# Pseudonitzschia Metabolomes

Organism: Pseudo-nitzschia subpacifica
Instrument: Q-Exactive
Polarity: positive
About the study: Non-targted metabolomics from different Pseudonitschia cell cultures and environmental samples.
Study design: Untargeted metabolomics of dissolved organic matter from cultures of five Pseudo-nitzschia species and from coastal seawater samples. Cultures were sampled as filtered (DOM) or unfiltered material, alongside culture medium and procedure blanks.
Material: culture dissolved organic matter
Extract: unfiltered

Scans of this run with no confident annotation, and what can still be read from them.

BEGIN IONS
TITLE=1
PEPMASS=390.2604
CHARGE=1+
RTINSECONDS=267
86.060 499 C4H8NO+
101.060 352 C5H9O2+
150.092 388 C9H12NO+
152.107 149 C9H14NO+
178.087 977 C10H12NO2+
196.097 383 C10H14NO3+ loss of C8H22N2O3
200.128 36
228.123 999 C11H18NO4+ loss of C7H18N2O2
344.158 32
345.203 892 C16H29N2O6+ loss of C2H7N
END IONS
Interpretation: Tentative composition C18H36N3O6+. Another ion of the same compound would help confirm this.

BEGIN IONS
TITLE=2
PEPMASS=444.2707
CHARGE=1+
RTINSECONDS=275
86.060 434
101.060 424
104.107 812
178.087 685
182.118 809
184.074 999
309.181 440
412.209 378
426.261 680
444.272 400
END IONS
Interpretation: Losses from the precursor: H2O to 426.261. Low-mass fragments fit 104.107 C5H14NO+, 101.060 C5H9O2+, 86.060 C4H8NO+. Possible markers: 104.107 (choline).

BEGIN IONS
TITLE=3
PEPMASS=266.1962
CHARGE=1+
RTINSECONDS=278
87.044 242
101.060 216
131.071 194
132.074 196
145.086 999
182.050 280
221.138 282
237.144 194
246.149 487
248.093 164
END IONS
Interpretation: Losses from the precursor: C2H7N to 221.138.

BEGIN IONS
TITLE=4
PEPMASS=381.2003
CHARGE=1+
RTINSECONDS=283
173.096 65 C12H13O+
229.123 71 C15H17O2+ loss of C2H13N2NaO4
257.118 73 C16H17O3+ loss of CH13N2NaO3
271.133 72
299.127 81
317.139 86
335.151 73
345.134 98
363.146 119
381.198 999 C17H30N2NaO6+ precursor
END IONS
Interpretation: Likely formula C17H30N2O6 ([M+Na]+, ion C17H30N2NaO6+). Another ion of the same compound would help confirm this.

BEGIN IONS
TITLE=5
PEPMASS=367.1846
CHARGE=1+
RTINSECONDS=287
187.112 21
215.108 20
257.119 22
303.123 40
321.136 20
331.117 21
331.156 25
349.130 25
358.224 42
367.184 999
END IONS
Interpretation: The ion is C16H28N2NaO6+. Another ion of the same compound would help confirm this.

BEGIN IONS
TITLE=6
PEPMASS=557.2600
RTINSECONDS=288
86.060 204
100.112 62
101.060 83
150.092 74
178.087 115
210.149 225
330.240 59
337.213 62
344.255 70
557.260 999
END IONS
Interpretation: Low-mass fragments fit 150.092 C9H12NO+, 101.060 C5H9O2+, 100.112 C6H14N+, 86.060 C4H8NO+.

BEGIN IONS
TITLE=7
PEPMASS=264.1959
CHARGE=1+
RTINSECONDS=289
91.054 558 C7H7+ loss of C9H19NO2
97.101 47 C7H13+ loss of C9H13NO2
100.112 59 C6H14N+ loss of C10H12O2
125.097 74 C8H13O+ loss of C8H13NO
129.091 34 C7H13O2+ loss of C9H13N
172.133 308 C9H18NO2+ loss of C7H8
210.149 29 C12H20NO2+ loss of C4H6
223.096 32
247.100 46
264.196 999 C16H26NO2+ precursor
END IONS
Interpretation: Likely formula C16H26NO2 ([M]+, ion C16H26NO2+).
Candidates, with the chance of each: COC(=O)CCCCC[N+](C)(C)Cc1ccccc1 as [M]+ (in silico), p=21% | methyl 6-[benzyl(ethyl)amino]hexanoate, CCN(CCCCCC(=O)OC)Cc1ccccc1 as [M+H]+, p=9% | something else, p=70%

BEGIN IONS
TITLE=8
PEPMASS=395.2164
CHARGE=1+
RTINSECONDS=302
110.071 103
123.079 119
124.087 212
281.184 508 C13H26N2NaO3+ loss of C5H6O3
285.148 27
331.154 46
359.150 38
377.122 24
377.162 39
395.215 999 C18H32N2NaO6+ precursor
END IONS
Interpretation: Tentative composition C18H32N2NaO6+. Another ion of the same compound would help confirm this.

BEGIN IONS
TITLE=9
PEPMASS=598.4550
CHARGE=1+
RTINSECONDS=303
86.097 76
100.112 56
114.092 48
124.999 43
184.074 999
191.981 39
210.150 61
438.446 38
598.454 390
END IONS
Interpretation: Low-mass fragments fit 100.112 C6H14N+, 86.097 C5H12N+.

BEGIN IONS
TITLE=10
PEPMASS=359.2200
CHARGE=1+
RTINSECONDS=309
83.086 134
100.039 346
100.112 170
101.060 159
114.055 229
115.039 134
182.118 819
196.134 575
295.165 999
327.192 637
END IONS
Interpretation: Low-mass fragments fit 115.039 C5H7O3+, 114.055 C5H8NO2+, 101.060 C5H9O2+, 100.112 C6H14N+, 100.039 C4H6NO2+, 83.086 C6H11+.

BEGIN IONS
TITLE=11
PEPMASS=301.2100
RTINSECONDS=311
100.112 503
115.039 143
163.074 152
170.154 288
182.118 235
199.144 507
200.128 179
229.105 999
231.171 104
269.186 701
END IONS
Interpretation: Low-mass fragments fit 100.112 C6H14N+.

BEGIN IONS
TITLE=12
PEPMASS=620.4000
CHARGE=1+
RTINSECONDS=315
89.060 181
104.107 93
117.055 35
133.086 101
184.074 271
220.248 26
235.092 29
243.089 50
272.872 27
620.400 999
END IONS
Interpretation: Low-mass fragments fit 133.086 C6H13O3+, 117.055 C5H9O3+, 104.107 C5H14NO+, 89.060 C4H9O2+. Possible markers: 133.086 (polyethylene glycol unit), 104.107 (choline), 89.060 (polyethylene glycol unit).

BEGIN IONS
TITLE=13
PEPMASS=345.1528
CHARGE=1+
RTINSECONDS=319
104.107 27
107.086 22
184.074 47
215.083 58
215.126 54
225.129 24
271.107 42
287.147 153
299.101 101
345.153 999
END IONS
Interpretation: Low-mass fragments fit 107.086 C8H11+, 104.107 C5H14NO+. Possible markers: 104.107 (choline).

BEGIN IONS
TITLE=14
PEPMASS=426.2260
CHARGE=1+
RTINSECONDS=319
86.097 174 C5H12N+
104.107 577 C5H14NO+
125.000 64 C2H6O4P+
184.074 999 C5H15NO4P+
391.139 21
394.200 97 C17H33NO7P+ loss of CH4O
408.215 101 C18H35NO7P+ loss of H2O
426.226 186 C18H37NO8P+ precursor
END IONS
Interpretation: Likely formula C18H36NO8P ([M+H]+, ion C18H37NO8P+).
Candidates for C18H36NO8P [M+H]+, with the chance of each: PC(5:0/5:0), CCCCC(=O)OCC(COP(=O)([O-])OCC[N+](C)(C)C)OC(=O)CCCC, p=9% | something else, p=91%

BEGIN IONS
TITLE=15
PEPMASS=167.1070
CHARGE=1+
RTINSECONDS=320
81.070 208 C6H9+ loss of C4H6O2
84.960 385
93.070 102 C7H9+ loss of C3H6O2
95.086 148 C7H11+ loss of C3H4O2
102.970 116
121.101 999 C9H13+ loss of CH2O2
123.117 206 C9H15+ loss of CO2
139.112 168 C9H15O+ loss of CO
149.096 105 C10H13O+ loss of H2O
167.107 190 C10H15O2+ precursor
END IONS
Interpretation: Likely formula C10H14O2 ([M+H]+, ion C10H15O2+).
Candidates for C10H14O2 [M+H]+, with the chance of each: Perillic acid, C=C(C)C1CC=C(C(=O)O)CC1, p=20% | myrtenic acid, CC1(C)C2CC=C(C(=O)O)C1C2, p=6% | something else, p=74%

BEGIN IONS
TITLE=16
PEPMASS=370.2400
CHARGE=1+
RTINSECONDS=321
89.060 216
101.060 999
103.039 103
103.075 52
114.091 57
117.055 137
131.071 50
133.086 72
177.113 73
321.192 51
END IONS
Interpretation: Low-mass fragments fit 133.086 C6H13O3+, 131.071 C6H11O3+, 117.055 C5H9O3+, 114.091 C6H12NO+, 103.075 C5H11O2+, 103.039 C4H7O3+, 101.060 C5H9O2+, 89.060 C4H9O2+. Possible markers: 89.060 (polyethylene glycol unit).

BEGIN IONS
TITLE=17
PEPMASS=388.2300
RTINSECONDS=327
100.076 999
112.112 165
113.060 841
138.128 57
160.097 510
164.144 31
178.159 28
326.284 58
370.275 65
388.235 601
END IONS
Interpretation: Low-mass fragments fit 160.097 C7H14NO3+, 138.128 C9H16N+, 113.060 C6H9O2+, 112.112 C7H14N+, 100.076 C5H10NO+.

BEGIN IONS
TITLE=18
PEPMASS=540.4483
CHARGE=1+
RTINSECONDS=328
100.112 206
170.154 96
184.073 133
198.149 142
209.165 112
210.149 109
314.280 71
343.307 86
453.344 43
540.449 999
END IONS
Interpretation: Low-mass fragments fit 170.154 C10H20NO+, 100.112 C6H14N+.

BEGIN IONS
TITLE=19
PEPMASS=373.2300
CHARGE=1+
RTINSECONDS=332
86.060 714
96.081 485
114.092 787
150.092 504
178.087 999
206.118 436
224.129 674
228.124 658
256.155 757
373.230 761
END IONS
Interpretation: Low-mass fragments fit 150.092 C9H12NO+, 114.092 C6H12NO+, 96.081 C6H10N+, 86.060 C4H8NO+.

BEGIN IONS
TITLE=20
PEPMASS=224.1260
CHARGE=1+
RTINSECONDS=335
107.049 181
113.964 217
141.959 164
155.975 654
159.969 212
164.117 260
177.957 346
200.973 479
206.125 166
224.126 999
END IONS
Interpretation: Likely inorganic or metal-containing ion.

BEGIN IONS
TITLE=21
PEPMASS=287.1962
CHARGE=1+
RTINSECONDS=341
85.065 52 C5H9O+
88.112 48 C5H14N+ loss of C9H13NO4
95.049 21
111.044 51 C6H7O2+ loss of C8H20N2O2
140.070 69 C7H10NO2+ loss of C7H17NO2
153.091 50 C9H13O2+ loss of C5H14N2O2
168.066 136
170.154 628 C10H20NO+ loss of C4H7NO3
198.149 999 C11H20NO2+ loss of C3H7NO2
200.092 61 C9H14NO4+ loss of C5H13N
END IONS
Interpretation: Likely formula C14H26N2O4 ([M+H]+, ion C14H27N2O4+).

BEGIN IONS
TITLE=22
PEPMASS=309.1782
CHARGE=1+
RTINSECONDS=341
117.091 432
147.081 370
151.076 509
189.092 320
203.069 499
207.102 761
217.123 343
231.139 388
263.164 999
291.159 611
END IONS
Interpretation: Low-mass fragments fit 117.091 C6H13O2+.

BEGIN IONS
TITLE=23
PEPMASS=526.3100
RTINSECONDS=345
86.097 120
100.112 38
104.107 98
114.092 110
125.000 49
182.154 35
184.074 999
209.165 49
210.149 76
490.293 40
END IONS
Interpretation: Low-mass fragments fit 114.092 C6H12NO+, 104.107 C5H14NO+, 86.097 C5H12N+.

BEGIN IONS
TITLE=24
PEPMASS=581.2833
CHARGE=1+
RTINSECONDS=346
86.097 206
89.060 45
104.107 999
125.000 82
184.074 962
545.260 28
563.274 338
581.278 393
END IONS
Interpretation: Ranked ion formulas (unconfirmed): C30H42N2NaO8+, score 0.39. Losses from the precursor: H2O to 563.274. Low-mass fragments fit 104.107 C5H14NO+, 86.097 C5H12N+. Possible markers: 104.107 (choline).

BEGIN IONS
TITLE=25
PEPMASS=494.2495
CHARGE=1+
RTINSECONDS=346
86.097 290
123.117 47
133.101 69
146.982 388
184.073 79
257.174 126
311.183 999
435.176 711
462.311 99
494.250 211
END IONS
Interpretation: Ranked ion formulas (unconfirmed): C20H42NNaO9P+, score 0.31. Losses from the precursor: C3H9N to 435.176. Low-mass fragments fit 133.101 C10H13+, 86.097 C5H12N+.

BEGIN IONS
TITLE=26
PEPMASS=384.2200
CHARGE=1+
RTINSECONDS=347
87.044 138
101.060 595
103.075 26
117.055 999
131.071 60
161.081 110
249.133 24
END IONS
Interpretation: Ranked ion formulas (unconfirmed): C20H34NO4S+, score 0.47. Low-mass fragments fit 161.081 C7H13O4+, 131.071 C6H11O3+, 117.055 C5H9O3+, 101.060 C5H9O2+, 87.044 C4H7O2+.

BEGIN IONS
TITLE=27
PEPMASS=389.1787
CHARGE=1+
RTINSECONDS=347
205.132 32
206.135 65
207.137 28
317.194 297 C14H30NaO6+ loss of C2O3
331.173 42 C14H28NaO7+ loss of C2H2O2
331.210 19
343.154 7
371.146 7
371.186 29
389.177 999 C16H30NaO9+ precursor
END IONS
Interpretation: Likely formula C16H30O9 ([M+Na]+, ion C16H30NaO9+). Another ion of the same compound would help confirm this.

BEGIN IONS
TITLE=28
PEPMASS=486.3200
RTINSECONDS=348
100.112 220 C6H14N+
101.060 292 C5H9O2+
178.086 242 C10H12NO2+
196.134 220 C11H18NO2+
198.149 405 C11H20NO2+
210.149 999 C12H20NO2+
337.213 241 C18H29N2O4+ loss of C6H15NO3
424.316 217
441.344 533
486.317 365 C24H44N3O7+ precursor
END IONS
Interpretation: Likely formula C24H43N3O7 ([M+H]+, ion C24H44N3O7+).

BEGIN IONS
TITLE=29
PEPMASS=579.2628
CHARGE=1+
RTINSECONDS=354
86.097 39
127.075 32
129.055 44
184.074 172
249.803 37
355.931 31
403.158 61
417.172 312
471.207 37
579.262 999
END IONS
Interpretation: Low-mass fragments fit 129.055 C6H9O3+, 127.075 C7H11O2+, 86.097 C5H12N+.

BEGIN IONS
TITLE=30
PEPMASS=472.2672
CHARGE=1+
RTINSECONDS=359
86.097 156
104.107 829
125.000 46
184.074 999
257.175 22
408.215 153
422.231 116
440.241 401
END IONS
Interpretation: Ranked ion formulas (unconfirmed): C20H43NO9P+, score 0.47; C25H39NNaO6+, score 0.18. Losses from the precursor: CH4O to 440.241. Low-mass fragments fit 104.107 C5H14NO+, 86.097 C5H12N+. Possible markers: 104.107 (choline).
